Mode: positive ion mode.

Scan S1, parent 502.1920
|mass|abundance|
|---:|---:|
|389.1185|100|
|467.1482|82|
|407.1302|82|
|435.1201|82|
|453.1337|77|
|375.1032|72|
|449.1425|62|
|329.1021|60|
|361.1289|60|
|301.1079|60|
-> Ion formula probably C22H32NO12+. tR 323 s.

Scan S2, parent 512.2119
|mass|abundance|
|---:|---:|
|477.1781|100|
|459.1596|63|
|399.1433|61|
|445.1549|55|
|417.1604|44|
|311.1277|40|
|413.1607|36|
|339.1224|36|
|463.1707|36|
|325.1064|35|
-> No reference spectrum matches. No formula scored well. tR 338 s.

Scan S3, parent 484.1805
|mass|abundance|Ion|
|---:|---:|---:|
|449.1875|100||
|389.1600|92||
|371.1493|91||
|431.1685|83||
|417.1593|83||
|403.1786|75||
|311.1275|68|C19H19O4+|
|399.1463|65||
|435.1757|63|C18H29NO11+•|
|389.1212|59||
-> Ion formula probably C20H31NNaO11+. This ion alone may not settle the call. (p = 0.69). tR 360 s.

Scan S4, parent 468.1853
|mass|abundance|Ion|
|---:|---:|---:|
|373.1273|100|C20H21O7+ loss of C2H9NO3|
|433.1965|98||
|433.1459|97||
|401.1655|95||
|373.1655|93|C21H25O6+ loss of CH5NO4|
|419.1320|82||
|415.1768|80||
|327.1227|77|C19H19O5+|
|451.1462|77||
|355.1544|75|C21H23O5+|
-> Ion formula probably C22H30NO10+. (p = 0.65). tR 376 s.

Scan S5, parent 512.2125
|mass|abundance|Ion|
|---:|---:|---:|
|417.1535|100|C22H25O8+ loss of C2H9NO3|
|463.1601|83|C23H27O10+ loss of CH7NO|
|477.1664|76||
|385.1252|75||
|339.1222|69||
|445.1423|64||
|399.1400|63||
|371.1487|62|C21H23O6+|
|269.1170|59|C17H17O3+|
|311.1274|56||
-> Ion formula probably C24H34NO11+. (p = 0.75). tR 389 s.

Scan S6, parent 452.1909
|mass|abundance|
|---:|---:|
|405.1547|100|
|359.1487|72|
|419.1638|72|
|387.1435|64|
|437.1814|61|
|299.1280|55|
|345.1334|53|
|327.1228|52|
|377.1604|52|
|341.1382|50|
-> Reads as metal adduct ion. (p = 0.72). tR 435 s.

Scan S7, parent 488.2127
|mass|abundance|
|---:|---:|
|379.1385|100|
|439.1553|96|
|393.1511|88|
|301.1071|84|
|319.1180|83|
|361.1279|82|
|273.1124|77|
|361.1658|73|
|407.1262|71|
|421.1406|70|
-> Ion formula probably C22H34NO11+. tR 472 s.

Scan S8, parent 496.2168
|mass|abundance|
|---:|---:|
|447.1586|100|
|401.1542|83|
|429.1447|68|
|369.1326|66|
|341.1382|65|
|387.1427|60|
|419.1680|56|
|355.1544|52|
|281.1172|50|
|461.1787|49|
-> Likely formula C24H30O10 ([M+NH4]+, ion C24H34NO10+). tR 474 s.

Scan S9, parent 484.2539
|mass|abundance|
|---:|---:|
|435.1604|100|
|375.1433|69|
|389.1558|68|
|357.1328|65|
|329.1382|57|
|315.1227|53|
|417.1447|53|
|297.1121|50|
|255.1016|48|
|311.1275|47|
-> Ion formula probably C24H38NO9+. A better scan would help confirm this. Much of the strong signal is not assigned to this ion. tR 490 s.

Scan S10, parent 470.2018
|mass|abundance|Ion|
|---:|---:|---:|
|421.1474|100||
|343.1542|93|C20H23O5+|
|421.1872|93||
|403.1786|92||
|375.1806|81|C21H27O6+ loss of CH5NO4|
|361.1278|73|C19H21O7+|
|315.1593|71|C19H23O4+|
|315.1227|70||
|329.1384|69|C19H21O5+|
|283.1326|65||
-> Likely formula C22H28O10 ([M+NH4]+, ion C22H32NO10+). (p = 0.94). tR 500 s.

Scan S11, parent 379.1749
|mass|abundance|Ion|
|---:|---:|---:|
|241.1222|100|C16H17O2+|
|379.1752|100|precursor|
|287.1282|92|C17H19O4+ loss of C3H8O3|
|227.1071|89|C15H15O2+|
|259.1322|81|C16H19O3+|
|319.1547|81|C18H23O5+ loss of C2H4O2|
|199.1122|75|C14H15O+|
|301.1434|70|C18H21O4+ loss of C2H6O3|
|269.1178|69|C17H17O3+|
|347.1496|66|C19H23O6+ loss of CH4O|
-> Likely formula C20H26O7 ([M+H]+, ion C20H27O7+). (p = 0.75). tR 534 s.

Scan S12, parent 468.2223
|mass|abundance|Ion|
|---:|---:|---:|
|419.1644|100||
|359.1485|83|C20H23O6+|
|391.1741|66|C21H27O7+ loss of C2H7NO2|
|313.1432|63||
|401.1505|60||
|299.1276|56||
|341.1378|54|C20H21O5+|
|401.2048|50|C19H31NO8+•|
|331.1541|48|C19H23O5+|
|387.1391|47||
-> Ion formula C23H34NO9+; adduct and structure open. (p = 1.00). tR 542 s.

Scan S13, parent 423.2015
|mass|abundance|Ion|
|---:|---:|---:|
|285.1487|100|C18H21O3+|
|313.1435|97|C19H21O4+|
|271.1331|87|C17H19O3+|
|331.1540|80|C19H23O5+ loss of C3H8O3|
|299.1280|76||
|253.1229|73||
|225.1277|73|C16H17O+|
|243.1376|70|C16H19O2+|
|345.1697|65|C20H25O5+ loss of C2H6O3|
|391.1753|64|C21H27O7+ loss of CH4O|
-> Likely formula C22H30O8 ([M+H]+, ion C22H31O8+). (p = 0.88). tR 556 s.

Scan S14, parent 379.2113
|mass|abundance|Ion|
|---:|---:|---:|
|347.1859|100|C20H27O5+ loss of CH4O|
|305.1381|96|C17H21O5+ loss of C4H10O|
|301.1797|82|C19H25O3+ loss of C2H6O3|
|287.1277|77||
|259.1327|75|C16H19O3+|
|227.1068|71||
|347.1478|70||
|241.1229|68||
|245.1165|61||
|319.1538|60|C18H23O5+ loss of C3H8O|
-> Likely formula C21H30O6 ([M+H]+, ion C21H31O6+). (p = 0.85). tR 559 s.

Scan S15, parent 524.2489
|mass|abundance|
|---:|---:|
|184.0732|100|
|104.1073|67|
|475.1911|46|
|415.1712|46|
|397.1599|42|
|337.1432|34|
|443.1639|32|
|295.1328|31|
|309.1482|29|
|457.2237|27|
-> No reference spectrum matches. No formula scored well. Fragments with one fitting formula: 104.1073 C5H14NO+. Often a marker: 104.1073 (choline); isomers are possible. tR 565 s.

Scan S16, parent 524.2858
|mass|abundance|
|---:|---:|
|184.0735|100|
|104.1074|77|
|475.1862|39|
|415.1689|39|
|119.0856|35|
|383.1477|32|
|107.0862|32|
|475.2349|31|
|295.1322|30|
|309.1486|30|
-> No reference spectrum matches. No formula scored well. Fragments with one fitting formula: 119.0856 C9H11+, 107.0862 C8H11+, 104.1074 C5H14NO+. Often a marker: 104.1074 (choline); isomers are possible. tR 579 s.

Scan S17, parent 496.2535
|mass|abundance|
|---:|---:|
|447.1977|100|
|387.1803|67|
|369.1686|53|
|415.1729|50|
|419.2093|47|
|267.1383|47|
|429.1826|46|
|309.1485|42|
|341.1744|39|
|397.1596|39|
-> Likely formula C25H34O9 ([M+NH4]+, ion C25H38NO9+). tR 586 s.

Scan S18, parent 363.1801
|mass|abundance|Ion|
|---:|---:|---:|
|243.1379|100|C16H19O2+|
|271.1332|92|C17H19O3+ loss of C3H8O3|
|225.1281|81|C16H17O+|
|331.1541|80|C19H23O5+ loss of CH4O|
|229.1225|78|C15H17O2+|
|303.1593|76|C18H23O4+ loss of C2H4O2|
|285.1490|67|C18H21O3+ loss of C2H6O3|
|363.1790|64|precursor|
|183.1167|58|C14H15+|
|253.1217|58|C17H17O2+|
-> Likely formula C20H26O6 ([M+H]+, ion C20H27O6+). (p = 0.83). tR 590 s.

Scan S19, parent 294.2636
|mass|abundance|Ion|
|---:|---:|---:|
|89.0602|100||
|151.0965|82|C6H15O4+|
|238.1154|35||
|133.0860|32||
|277.2377|25|C15H33O4+ loss of NH3|
|210.1206|19||
|85.1017|18|C6H13+|
|237.1115|12||
|209.1171|9||
|181.0493|8||
-> Tentatively 2-[2-(2-nonoxyethoxy)ethoxy]ethanol, CCCCCCCCCOCCOCCOCCO (C15H32O4, [M+NH4]+). Class: Organooxygen compounds. (p = 0.57). tR 601 s.
Ranked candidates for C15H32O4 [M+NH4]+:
- 2-[2-(2-nonoxyethoxy)ethoxy]ethanol, CCCCCCCCCOCCOCCOCCO 57%
- 2-[2-[2-(7-methyloctoxy)ethoxy]ethoxy]ethanol, CC(C)CCCCCCOCCOCCOCCO 3%
- not listed 40%

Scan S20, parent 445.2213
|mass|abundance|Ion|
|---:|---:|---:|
|445.2239|100|precursor|
|413.1938|26||
|145.1010|17|C11H13+|
|107.0860|17|C8H11+|
|133.1014|17|C10H13+|
|353.1752|16|C22H25O4+ loss of C3H8O3|
|157.1010|16|C12H13+|
|385.1996|16||
|95.0861|15|C7H11+|
|119.0858|15|C9H11+|
-> Ion formula probably C25H33O7+. (p = 0.59). tR 607 s.

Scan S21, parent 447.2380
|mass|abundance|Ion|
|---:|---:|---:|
|355.1898|100|C22H27O4+ loss of C3H8O3|
|107.0858|93|C8H11+|
|95.0861|87|C7H11+|
|309.1847|86|C21H25O2+|
|415.2132|84|C24H31O6+ loss of CH4O|
|135.0804|84|C9H11O+|
|133.1014|83|C10H13+|
|323.1642|82||
|369.2064|81|C23H29O4+ loss of C2H6O3|
|93.0706|80|C7H9+|
-> Ion formula probably C25H35O7+. (p = 0.81). tR 610 s.

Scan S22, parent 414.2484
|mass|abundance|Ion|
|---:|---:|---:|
|365.1972|100|C20H29O6+ loss of CH7NO|
|297.2977|81||
|167.1068|46|C10H15O2+|
|333.1698|37|C19H25O5+ loss of C2H11NO2|
|305.1762|34|C18H25O4+|
|107.0859|33|C8H11+|
|273.1491|30||
|347.1854|28|C20H27O5+ loss of CH9NO2|
|287.1648|24|C18H23O3+|
|296.2946|23||
-> Ion formula probably C21H36NO7+. The call may need more than this one scan. (p = 0.55). tR 615 s.

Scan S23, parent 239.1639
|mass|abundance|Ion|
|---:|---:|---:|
|239.1635|100|precursor|
|221.1154|12||
|165.0540|7||
|179.1057|6||
|197.1318|6||
|109.1014|6|C8H13+|
|89.0599|5||
|123.0805|5|C8H11O+|
|121.1007|5|C9H13+|
|183.1161|4||
-> Likely formula C14H22O3 ([M+H]+, ion C14H23O3+). (p = 0.81). tR 620 s.

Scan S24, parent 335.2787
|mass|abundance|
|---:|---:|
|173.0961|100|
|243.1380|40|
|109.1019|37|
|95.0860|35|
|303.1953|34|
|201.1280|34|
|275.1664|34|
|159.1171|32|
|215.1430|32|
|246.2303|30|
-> Ion formula probably C18H39O5+. This ion alone may not settle the call. tR 622 s.

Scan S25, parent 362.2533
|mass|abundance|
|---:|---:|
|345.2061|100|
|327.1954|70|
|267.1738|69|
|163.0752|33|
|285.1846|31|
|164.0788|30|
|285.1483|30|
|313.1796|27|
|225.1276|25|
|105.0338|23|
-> Likely formula C18H32O6 ([M+NH4]+, ion C18H36NO6+). Much of the strong signal is not assigned to this ion. tR 626 s.

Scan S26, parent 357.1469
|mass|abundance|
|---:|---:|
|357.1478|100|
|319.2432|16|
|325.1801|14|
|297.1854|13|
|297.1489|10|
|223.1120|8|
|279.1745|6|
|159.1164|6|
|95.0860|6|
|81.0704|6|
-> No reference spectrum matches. No formula scored well. Fragments with one fitting formula: 95.0860 C7H11+, 81.0704 C6H9+. tR 628 s.

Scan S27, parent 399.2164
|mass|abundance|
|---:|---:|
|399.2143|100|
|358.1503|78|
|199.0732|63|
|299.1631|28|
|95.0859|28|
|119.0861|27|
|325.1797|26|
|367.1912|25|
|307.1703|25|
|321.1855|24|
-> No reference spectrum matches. No formula scored well. Losses from the precursor: CH4O to 367.1912. Fragments with one fitting formula: 119.0861 C9H11+, 95.0859 C7H11+. tR 629 s.

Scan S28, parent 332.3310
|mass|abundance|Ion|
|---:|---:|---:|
|332.3310|100|precursor|
|91.0548|46|C7H7+|
|276.1288|31||
|240.2686|27|C16H34N+ loss of C7H8|
|275.1255|9||
|109.1015|5|C8H13+|
|95.0860|4|C7H11+|
|107.0860|2|C8H11+|
|283.1698|2||
|135.1167|2|C10H15+|
-> [M]+ of C23H42N; probably Benzyl-dimethyl-tetradecylammonium, CCCCCCCCCCCCCC[N+](C)(C)Cc1ccccc1 or a near isomer. Class: Benzene and substituted derivatives. (p = 0.90). tR 631 s.
Ranked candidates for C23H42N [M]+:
- Benzyl-dimethyl-tetradecylammonium, CCCCCCCCCCCCCC[N+](C)(C)Cc1ccccc1 36%
- not listed 64%

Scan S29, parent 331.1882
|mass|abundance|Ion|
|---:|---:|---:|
|331.1886|100|precursor|
|275.1254|68|C14H20NaO4+ loss of C4H8|
|271.1696|18|C18H23O2+ loss of H5NaO2|
|299.1645|15||
|211.1479|14|C16H19+|
|239.1429|12|C17H19O+ loss of CH9NaO3|
|197.1324|9|C15H17+|
|226.1154|9||
|257.1545|9|C17H21O2+ loss of CH7NaO2|
|95.0860|7|C7H11+|
-> Likely formula C18H28O4 ([M+Na]+, ion C18H28NaO4+). This ion alone may not settle the call. (p = 0.81). tR 632 s.

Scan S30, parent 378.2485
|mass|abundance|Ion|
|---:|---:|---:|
|129.0184|100|C5H5O4+|
|185.0809|51|C9H13O4+|
|301.1804|26||
|127.0754|24|C7H11O2+|
|329.1743|20||
|269.1538|17||
|135.1168|16|C10H15+|
|287.1652|14||
|153.1275|13|C10H17O+|
|95.0860|12|C7H11+|
-> Tentatively Tributyl citrate, CCCCOC(=O)CC(O)(CC(=O)OCCCC)C(=O)OCCCC or a related isomer (C18H32O7, [M+NH4]+). (p = 0.61). tR 632 s.

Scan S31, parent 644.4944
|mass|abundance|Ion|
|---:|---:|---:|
|89.0602|100|C4H9O2+|
|133.0861|93|C6H13O3+|
|177.1126|18|C8H17O4+|
|459.2786|17||
|159.1174|11|C12H15+|
|93.0707|10|C7H9+|
|95.0859|10|C7H11+|
|107.0862|9|C8H11+|
|119.0858|8|C9H11+|
|81.0705|8|C6H9+|
-> Likely formula C32H66O11 ([M+NH4]+, ion C32H70NO11+). Class: Organooxygen compounds. (p = 0.85). tR 633 s.
Ranked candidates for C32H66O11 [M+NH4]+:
- CCCCCCCCCCCCOCCOCCOCCOCCOCCOCCOCCOCCOCCOCCO 37%
- CC(C)CC(C)CC(CC(C)C)OCCOCCOCCOCCOCCOCCOCCOCCOCCOCCO 6%
- CCCCCCCCCCC(C)OCCOCCOCCOCCOCCOCCOCCOCCOCCOCCO (in silico) 4%
- not listed 53%

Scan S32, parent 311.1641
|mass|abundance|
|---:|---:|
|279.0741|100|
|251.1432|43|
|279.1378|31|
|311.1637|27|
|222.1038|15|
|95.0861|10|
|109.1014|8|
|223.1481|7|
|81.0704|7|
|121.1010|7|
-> Ion formula probably C20H23O3+. tR 633 s.

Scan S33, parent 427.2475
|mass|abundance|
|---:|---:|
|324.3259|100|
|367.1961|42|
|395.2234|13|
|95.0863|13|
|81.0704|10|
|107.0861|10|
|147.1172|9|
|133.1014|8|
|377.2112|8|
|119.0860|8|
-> Ion formula probably C26H35O5+. tR 645 s.

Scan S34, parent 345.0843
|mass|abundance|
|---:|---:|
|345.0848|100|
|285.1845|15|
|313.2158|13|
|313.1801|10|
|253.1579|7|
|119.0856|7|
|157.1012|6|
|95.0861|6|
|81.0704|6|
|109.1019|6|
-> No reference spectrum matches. No formula scored well. Fragments with one fitting formula: 119.0856 C9H11+, 109.1019 C8H13+, 95.0861 C7H11+, 81.0704 C6H9+. tR 653 s.

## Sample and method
Source given for the study: environmental samples
Acquired on: Q Exactive
Preparation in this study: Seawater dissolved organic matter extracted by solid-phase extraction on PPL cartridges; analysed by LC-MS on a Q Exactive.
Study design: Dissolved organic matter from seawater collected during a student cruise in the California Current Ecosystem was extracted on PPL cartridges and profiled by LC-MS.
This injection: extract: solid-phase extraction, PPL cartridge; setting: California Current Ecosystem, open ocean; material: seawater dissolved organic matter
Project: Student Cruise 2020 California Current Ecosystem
Keywords: DOM, Ocean, CCE
